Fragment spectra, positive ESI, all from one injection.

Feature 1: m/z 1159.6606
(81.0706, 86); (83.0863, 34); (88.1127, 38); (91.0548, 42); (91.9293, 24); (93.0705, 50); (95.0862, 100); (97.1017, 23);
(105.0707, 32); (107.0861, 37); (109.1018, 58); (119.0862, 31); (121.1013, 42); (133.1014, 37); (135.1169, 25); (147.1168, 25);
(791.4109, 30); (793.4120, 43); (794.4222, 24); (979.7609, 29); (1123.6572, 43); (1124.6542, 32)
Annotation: Small ions: 133.1014 C10H13+, 121.1013 C9H13+, 119.0862 C9H11+, 109.1018 C8H13+, 107.0861 C8H11+, 105.0707 C8H9+, 97.1017 C7H13+, 95.0862 C7H11+, 93.0705 C7H9+, 91.0548 C7H7+, 88.1127 C5H14N+, 83.0863 C6H11+, 81.0706 C6H9+. tR 14.1 min.

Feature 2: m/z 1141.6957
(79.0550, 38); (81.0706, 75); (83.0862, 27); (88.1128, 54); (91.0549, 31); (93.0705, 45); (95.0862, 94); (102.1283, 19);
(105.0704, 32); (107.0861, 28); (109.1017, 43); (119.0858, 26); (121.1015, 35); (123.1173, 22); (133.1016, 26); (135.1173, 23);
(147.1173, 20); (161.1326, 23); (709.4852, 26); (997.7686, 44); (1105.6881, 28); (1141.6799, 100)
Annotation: Small ions: 147.1173 C11H15+, 135.1173 C10H15+, 133.1016 C10H13+, 123.1173 C9H15+, 121.1015 C9H13+, 119.0858 C9H11+, 109.1017 C8H13+, 107.0861 C8H11+, 105.0704 C8H9+, 102.1283 C6H16N+, 95.0862 C7H11+, 93.0705 C7H9+, 91.0549 C7H7+, 88.1128 C5H14N+, 83.0862 C6H11+, 81.0706 C6H9+, 79.0550 C6H7+. tR 14.1 min.

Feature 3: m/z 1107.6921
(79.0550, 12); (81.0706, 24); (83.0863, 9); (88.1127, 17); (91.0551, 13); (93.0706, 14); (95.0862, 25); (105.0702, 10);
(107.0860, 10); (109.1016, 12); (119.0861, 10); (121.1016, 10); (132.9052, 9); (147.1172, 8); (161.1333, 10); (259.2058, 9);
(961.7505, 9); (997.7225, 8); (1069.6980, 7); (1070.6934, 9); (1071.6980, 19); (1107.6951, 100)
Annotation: Small ions: 161.1333 C12H17+, 147.1172 C11H15+, 121.1016 C9H13+, 119.0861 C9H11+, 109.1016 C8H13+, 107.0860 C8H11+, 105.0702 C8H9+, 95.0862 C7H11+, 93.0706 C7H9+, 91.0551 C7H7+, 88.1127 C5H14N+, 83.0863 C6H11+, 81.0706 C6H9+, 79.0550 C6H7+. tR 14.2 min.

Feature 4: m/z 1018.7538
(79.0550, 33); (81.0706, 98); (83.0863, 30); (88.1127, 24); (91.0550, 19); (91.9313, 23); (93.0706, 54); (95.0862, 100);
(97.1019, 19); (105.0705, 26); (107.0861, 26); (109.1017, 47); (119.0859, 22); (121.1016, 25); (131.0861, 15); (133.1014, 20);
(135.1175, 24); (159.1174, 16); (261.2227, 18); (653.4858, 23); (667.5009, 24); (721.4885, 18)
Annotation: Small ions: 159.1174 C12H15+, 135.1175 C10H15+, 133.1014 C10H13+, 131.0861 C10H11+, 121.1016 C9H13+, 119.0859 C9H11+, 109.1017 C8H13+, 107.0861 C8H11+, 105.0705 C8H9+, 97.1019 C7H13+, 95.0862 C7H11+, 93.0706 C7H9+, 91.0550 C7H7+, 88.1127 C5H14N+, 83.0863 C6H11+, 81.0706 C6H9+, 79.0550 C6H7+. tR 14.3 min.

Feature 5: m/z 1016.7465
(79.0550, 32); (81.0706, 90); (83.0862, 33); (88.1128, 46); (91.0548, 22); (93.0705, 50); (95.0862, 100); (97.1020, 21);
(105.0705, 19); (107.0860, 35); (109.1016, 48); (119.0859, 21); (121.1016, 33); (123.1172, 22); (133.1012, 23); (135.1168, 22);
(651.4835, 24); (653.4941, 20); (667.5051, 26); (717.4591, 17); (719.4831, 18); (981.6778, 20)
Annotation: Small ions: 123.1172 C9H15+, 121.1016 C9H13+, 119.0859 C9H11+, 109.1016 C8H13+, 107.0860 C8H11+, 105.0705 C8H9+, 97.1020 C7H13+, 95.0862 C7H11+, 93.0705 C7H9+, 91.0548 C7H7+, 88.1128 C5H14N+, 83.0862 C6H11+, 81.0706 C6H9+, 79.0550 C6H7+. tR 14.3 min.

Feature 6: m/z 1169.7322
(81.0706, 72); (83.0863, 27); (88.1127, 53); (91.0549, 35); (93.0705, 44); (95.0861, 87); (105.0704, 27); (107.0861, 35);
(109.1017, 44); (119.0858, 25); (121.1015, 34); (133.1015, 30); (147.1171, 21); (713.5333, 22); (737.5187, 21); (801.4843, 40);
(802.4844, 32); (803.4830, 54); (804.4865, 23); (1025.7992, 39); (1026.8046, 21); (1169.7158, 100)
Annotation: Small ions: 133.1015 C10H13+, 121.1015 C9H13+, 119.0858 C9H11+, 109.1017 C8H13+, 107.0861 C8H11+, 105.0704 C8H9+, 95.0861 C7H11+, 93.0705 C7H9+, 91.0549 C7H7+, 88.1127 C5H14N+, 83.0863 C6H11+, 81.0706 C6H9+. tR 14.4 min.

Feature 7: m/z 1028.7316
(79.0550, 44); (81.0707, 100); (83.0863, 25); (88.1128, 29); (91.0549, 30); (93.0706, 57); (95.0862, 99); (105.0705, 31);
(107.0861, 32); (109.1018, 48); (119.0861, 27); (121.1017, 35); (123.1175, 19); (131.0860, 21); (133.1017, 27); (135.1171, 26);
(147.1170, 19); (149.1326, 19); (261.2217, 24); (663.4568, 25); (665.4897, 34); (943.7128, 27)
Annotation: Small ions: 135.1171 C10H15+, 133.1017 C10H13+, 131.0860 C10H11+, 123.1175 C9H15+, 121.1017 C9H13+, 119.0861 C9H11+, 109.1018 C8H13+, 107.0861 C8H11+, 105.0705 C8H9+, 95.0862 C7H11+, 93.0706 C7H9+, 91.0549 C7H7+, 88.1128 C5H14N+, 83.0863 C6H11+, 81.0707 C6H9+, 79.0550 C6H7+. tR 14.5 min.

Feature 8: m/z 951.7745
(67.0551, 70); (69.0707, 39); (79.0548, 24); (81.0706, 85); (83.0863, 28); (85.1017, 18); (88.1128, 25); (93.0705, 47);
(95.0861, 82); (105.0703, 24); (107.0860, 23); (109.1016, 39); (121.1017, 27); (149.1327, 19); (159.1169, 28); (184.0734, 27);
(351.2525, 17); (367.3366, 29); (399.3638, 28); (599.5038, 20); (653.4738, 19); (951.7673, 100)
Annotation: Small ions: 121.1017 C9H13+, 109.1016 C8H13+, 107.0860 C8H11+, 105.0703 C8H9+, 95.0861 C7H11+, 93.0705 C7H9+, 88.1128 C5H14N+, 85.1017 C6H13+, 83.0863 C6H11+, 81.0706 C6H9+, 79.0548 C6H7+, 69.0707 C5H9+, 67.0551 C5H7+. tR 14.5 min.

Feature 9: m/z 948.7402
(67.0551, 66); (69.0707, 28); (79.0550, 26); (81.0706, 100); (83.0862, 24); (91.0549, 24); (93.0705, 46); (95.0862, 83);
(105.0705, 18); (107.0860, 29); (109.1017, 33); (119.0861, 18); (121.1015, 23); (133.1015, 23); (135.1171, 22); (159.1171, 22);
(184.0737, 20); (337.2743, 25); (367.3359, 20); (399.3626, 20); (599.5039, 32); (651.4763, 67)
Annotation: Small ions: 135.1171 C10H15+, 133.1015 C10H13+, 121.1015 C9H13+, 119.0861 C9H11+, 109.1017 C8H13+, 107.0860 C8H11+, 105.0705 C8H9+, 95.0862 C7H11+, 93.0705 C7H9+, 91.0549 C7H7+, 83.0862 C6H11+, 81.0706 C6H9+, 79.0550 C6H7+, 69.0707 C5H9+, 67.0551 C5H7+. tR 14.6 min.

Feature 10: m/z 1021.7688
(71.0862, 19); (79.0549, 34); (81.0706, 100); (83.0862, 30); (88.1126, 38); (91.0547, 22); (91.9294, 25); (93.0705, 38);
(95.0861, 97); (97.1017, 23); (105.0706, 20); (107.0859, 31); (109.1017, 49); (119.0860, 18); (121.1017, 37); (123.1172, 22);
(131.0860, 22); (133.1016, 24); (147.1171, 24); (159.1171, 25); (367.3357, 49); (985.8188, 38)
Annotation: Small ions: 133.1016 C10H13+, 131.0860 C10H11+, 123.1172 C9H15+, 121.1017 C9H13+, 119.0860 C9H11+, 109.1017 C8H13+, 107.0859 C8H11+, 105.0706 C8H9+, 97.1017 C7H13+, 95.0861 C7H11+, 93.0705 C7H9+, 91.0547 C7H7+, 88.1126 C5H14N+, 83.0862 C6H11+, 81.0706 C6H9+, 79.0549 C6H7+, 71.0862 C5H11+. tR 14.6 min.

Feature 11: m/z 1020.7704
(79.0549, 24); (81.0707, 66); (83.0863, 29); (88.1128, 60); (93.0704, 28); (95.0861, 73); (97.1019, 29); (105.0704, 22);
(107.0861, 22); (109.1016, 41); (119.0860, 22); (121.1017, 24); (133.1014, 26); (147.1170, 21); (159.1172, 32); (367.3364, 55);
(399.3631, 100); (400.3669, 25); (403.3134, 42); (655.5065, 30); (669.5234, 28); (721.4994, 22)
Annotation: Small ions: 159.1172 C12H15+, 133.1014 C10H13+, 121.1017 C9H13+, 119.0860 C9H11+, 109.1016 C8H13+, 107.0861 C8H11+, 105.0704 C8H9+, 97.1019 C7H13+, 95.0861 C7H11+, 93.0704 C7H9+, 88.1128 C5H14N+, 83.0863 C6H11+, 81.0707 C6H9+, 79.0549 C6H7+. tR 14.8 min.

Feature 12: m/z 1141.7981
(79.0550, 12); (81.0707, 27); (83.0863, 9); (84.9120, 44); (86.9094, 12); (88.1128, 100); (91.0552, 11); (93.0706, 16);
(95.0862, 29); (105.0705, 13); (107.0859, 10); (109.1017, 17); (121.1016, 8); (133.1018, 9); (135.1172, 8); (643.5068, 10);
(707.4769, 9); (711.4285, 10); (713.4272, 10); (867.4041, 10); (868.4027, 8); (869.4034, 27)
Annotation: Small ions: 135.1172 C10H15+, 133.1018 C10H13+, 121.1016 C9H13+, 109.1017 C8H13+, 107.0859 C8H11+, 105.0705 C8H9+, 95.0862 C7H11+, 93.0706 C7H9+, 91.0552 C7H7+, 88.1128 C5H14N+, 83.0863 C6H11+, 81.0707 C6H9+, 79.0550 C6H7+. tR 14.8 min.

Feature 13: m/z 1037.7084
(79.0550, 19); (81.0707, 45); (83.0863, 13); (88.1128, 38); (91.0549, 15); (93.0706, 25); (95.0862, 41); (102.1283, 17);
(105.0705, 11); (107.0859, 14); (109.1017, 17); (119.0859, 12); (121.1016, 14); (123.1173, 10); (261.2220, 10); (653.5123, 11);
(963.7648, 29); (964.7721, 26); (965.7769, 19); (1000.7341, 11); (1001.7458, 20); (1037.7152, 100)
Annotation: Small ions: 123.1173 C9H15+, 121.1016 C9H13+, 119.0859 C9H11+, 109.1017 C8H13+, 107.0859 C8H11+, 105.0705 C8H9+, 102.1283 C6H16N+, 95.0862 C7H11+, 93.0706 C7H9+, 91.0549 C7H7+, 88.1128 C5H14N+, 83.0863 C6H11+, 81.0707 C6H9+, 79.0550 C6H7+. tR 15.0 min.

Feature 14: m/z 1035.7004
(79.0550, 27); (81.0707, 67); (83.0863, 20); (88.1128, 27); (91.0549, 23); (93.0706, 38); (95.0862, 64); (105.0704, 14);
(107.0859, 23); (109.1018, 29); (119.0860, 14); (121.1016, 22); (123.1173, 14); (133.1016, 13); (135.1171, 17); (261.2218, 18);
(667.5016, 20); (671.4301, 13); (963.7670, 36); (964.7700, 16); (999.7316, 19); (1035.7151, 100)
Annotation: Losses from the precursor: HCl to 999.7316. Small ions: 135.1171 C10H15+, 133.1016 C10H13+, 123.1173 C9H15+, 121.1016 C9H13+, 119.0860 C9H11+, 109.1018 C8H13+, 107.0859 C8H11+, 105.0704 C8H9+, 95.0862 C7H11+, 93.0706 C7H9+, 91.0549 C7H7+, 88.1128 C5H14N+, 83.0863 C6H11+, 81.0707 C6H9+, 79.0550 C6H7+. tR 15.0 min.

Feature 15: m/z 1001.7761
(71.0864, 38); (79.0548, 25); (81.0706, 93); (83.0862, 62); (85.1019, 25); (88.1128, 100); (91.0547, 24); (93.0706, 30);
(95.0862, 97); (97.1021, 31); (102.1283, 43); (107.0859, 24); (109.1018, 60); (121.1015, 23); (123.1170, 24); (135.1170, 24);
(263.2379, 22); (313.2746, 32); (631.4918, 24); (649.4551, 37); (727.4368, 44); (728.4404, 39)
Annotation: Small ions: 123.1170 C9H15+, 121.1015 C9H13+, 109.1018 C8H13+, 107.0859 C8H11+, 102.1283 C6H16N+, 97.1021 C7H13+, 95.0862 C7H11+, 93.0706 C7H9+, 91.0547 C7H7+, 88.1128 C5H14N+, 85.1019 C6H13+, 83.0862 C6H11+, 81.0706 C6H9+, 79.0548 C6H7+, 71.0864 C5H11+. tR 15.0 min.

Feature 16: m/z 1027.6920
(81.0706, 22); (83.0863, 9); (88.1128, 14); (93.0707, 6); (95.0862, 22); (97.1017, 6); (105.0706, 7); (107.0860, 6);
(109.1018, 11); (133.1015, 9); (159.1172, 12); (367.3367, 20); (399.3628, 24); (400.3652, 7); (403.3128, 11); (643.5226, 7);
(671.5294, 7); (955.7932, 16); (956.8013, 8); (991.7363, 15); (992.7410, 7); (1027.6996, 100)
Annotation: Small ions: 159.1172 C12H15+, 133.1015 C10H13+, 109.1018 C8H13+, 107.0860 C8H11+, 105.0706 C8H9+, 97.1017 C7H13+, 95.0862 C7H11+, 93.0707 C7H9+, 88.1128 C5H14N+, 83.0863 C6H11+, 81.0706 C6H9+. tR 15.2 min.

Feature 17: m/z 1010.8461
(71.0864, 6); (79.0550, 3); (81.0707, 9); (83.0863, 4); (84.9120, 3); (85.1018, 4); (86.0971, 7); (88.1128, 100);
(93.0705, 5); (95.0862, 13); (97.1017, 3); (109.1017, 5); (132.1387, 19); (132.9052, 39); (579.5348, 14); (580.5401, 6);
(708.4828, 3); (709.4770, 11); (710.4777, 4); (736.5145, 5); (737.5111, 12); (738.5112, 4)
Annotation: Small ions: 132.1387 C7H18NO+, 109.1017 C8H13+, 95.0862 C7H11+, 88.1128 C5H14N+, 86.0971 C5H12N+, 81.0707 C6H9+, 71.0864 C5H11+. tR 15.9 min.

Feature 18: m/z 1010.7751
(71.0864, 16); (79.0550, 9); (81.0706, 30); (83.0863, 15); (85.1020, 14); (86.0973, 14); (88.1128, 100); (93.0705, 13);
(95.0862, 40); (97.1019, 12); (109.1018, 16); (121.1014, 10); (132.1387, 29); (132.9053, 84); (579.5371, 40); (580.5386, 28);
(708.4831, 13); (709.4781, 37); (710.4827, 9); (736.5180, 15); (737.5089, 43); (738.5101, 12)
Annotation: Small ions: 132.1387 C7H18NO+, 121.1014 C9H13+, 109.1018 C8H13+, 97.1019 C7H13+, 95.0862 C7H11+, 93.0705 C7H9+, 88.1128 C5H14N+, 86.0973 C5H12N+, 85.1020 C6H13+, 83.0863 C6H11+, 81.0706 C6H9+, 79.0550 C6H7+, 71.0864 C5H11+. tR 16.0 min.

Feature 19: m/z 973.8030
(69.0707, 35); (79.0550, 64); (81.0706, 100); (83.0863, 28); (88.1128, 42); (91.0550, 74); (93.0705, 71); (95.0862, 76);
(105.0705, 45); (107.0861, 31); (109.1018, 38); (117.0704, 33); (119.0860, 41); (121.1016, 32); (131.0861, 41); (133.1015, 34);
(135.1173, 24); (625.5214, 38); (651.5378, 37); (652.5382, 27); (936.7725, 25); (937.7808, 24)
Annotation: Small ions: 135.1173 C10H15+, 133.1015 C10H13+, 131.0861 C10H11+, 121.1016 C9H13+, 119.0860 C9H11+, 117.0704 C9H9+, 109.1018 C8H13+, 107.0861 C8H11+, 105.0705 C8H9+, 95.0862 C7H11+, 93.0705 C7H9+, 91.0550 C7H7+, 88.1128 C5H14N+, 83.0863 C6H11+, 81.0706 C6H9+, 79.0550 C6H7+, 69.0707 C5H9+. tR 16.0 min.

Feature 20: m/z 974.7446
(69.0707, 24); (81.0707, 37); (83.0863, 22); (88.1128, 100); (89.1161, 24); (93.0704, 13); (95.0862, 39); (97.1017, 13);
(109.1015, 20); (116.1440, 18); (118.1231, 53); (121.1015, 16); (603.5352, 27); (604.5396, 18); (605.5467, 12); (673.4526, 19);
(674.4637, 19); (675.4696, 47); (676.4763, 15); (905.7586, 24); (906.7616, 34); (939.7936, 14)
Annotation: Small ions: 121.1015 C9H13+, 118.1231 C6H16NO+, 116.1440 C7H18N+, 109.1015 C8H13+, 97.1017 C7H13+, 95.0862 C7H11+, 93.0704 C7H9+, 88.1128 C5H14N+, 83.0863 C6H11+, 81.0707 C6H9+, 69.0707 C5H9+. tR 16.5 min.

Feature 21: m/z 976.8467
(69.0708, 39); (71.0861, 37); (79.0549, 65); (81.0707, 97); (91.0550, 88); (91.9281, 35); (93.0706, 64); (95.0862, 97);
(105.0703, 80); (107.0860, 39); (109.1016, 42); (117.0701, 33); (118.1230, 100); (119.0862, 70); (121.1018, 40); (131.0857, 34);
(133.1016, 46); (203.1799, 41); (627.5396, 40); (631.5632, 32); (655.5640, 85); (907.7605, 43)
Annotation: Small ions: 133.1016 C10H13+, 131.0857 C10H11+, 121.1018 C9H13+, 119.0862 C9H11+, 118.1230 C6H16NO+, 117.0701 C9H9+, 109.1016 C8H13+, 107.0860 C8H11+, 105.0703 C8H9+, 95.0862 C7H11+, 93.0706 C7H9+, 91.0550 C7H7+, 81.0707 C6H9+, 79.0549 C6H7+, 71.0861 C5H11+, 69.0708 C5H9+. tR 16.6 min.

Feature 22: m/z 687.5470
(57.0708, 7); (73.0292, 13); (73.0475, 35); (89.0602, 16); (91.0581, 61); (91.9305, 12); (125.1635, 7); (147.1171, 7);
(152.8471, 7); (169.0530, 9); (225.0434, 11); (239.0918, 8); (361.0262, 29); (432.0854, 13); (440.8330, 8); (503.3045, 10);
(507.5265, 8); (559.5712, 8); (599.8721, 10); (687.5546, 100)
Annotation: Composition C45H76KO2+; not identified further. This ion alone may not settle the call. tR 16.9 min.

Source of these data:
Organism: Homo sapiens
Acquired on: Q-Exactive
Preparation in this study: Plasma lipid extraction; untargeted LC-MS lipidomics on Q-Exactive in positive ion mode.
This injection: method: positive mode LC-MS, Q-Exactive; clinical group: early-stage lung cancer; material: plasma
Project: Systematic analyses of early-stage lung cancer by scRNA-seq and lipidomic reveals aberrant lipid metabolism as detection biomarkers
